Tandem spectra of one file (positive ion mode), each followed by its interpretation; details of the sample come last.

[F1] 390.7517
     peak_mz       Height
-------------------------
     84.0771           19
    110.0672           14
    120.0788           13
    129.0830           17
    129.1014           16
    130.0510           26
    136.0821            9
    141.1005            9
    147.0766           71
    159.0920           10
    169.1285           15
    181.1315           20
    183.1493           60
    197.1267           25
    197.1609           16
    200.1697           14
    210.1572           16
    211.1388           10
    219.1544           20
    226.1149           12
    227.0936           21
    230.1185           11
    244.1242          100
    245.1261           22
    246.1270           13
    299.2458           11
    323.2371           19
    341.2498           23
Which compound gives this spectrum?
Unassigned. Observed at 191 s.

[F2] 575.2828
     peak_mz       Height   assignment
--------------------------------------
    120.0777           44
    127.0852           13  C6H11N2O+
    155.0793           11
    183.1470           26
    195.1107           12
    213.1215           30 C10H17N2O3+
    217.0795           21
    217.1314           73 C13H17N2O+
    218.1320           13
    226.1156           42
    229.1186           11
    235.1152           14
    244.1269           47 C10H18N3O4+
    245.1253           57
    266.1216           16
    314.1655           24
    315.1460           14
    323.1621           12
    331.1606           53 C13H23N4O6+
    332.1574           12
    363.1678           19 C22H23N2O3+
    411.1937           11
    428.2133          100
    429.2044           26
    470.2416           11 C24H32N5O5+
    557.2969           11
    573.3135           14
    575.2844           28  precursor
What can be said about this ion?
Tentatively NC(=O)CCC(NC(=O)C1CCCN1C(=O)C1CCCN1C(=O)C(N)Cc1ccccc1)C(=O)NC(CO)C(=O)O or a related isomer (C27H38N6O8, [M+H]+). Likely class: Polypeptides. A better scan would help confirm this. Observed at 196 s.
Ranked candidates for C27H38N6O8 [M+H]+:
  NC(=O)CCC(NC(=O)C1CCCN1C(=O)C1CCCN1C(=O)C(N)Cc1ccccc1)C(=O)NC(CO)C(=O)O (0.67)
  other (0.33)

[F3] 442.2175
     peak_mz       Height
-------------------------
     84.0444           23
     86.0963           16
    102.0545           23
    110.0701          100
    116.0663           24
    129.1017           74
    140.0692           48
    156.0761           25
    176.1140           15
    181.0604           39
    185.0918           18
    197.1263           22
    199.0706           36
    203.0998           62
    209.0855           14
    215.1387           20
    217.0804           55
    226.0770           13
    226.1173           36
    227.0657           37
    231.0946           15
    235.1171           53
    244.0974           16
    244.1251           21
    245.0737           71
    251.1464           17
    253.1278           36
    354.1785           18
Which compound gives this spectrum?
Small ions: 102.0545 C4H8NO2+, 86.0963 C5H12N+, 84.0444 C4H6NO+. Possible markers: 86.0963 (leucine or isoleucine immonium), 84.0444 (glutamate or glutamine fragment). Formula candidates: C20H32N3O8+, score 0.20. Observed at 196 s.

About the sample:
Organism or sample type: Staphylococcus aureus
Acquired on: impact
Sample metadata: time: 2.25 h; medium: RPMI + 10% LB; strain: D592; method: positive polarity, MS2
Data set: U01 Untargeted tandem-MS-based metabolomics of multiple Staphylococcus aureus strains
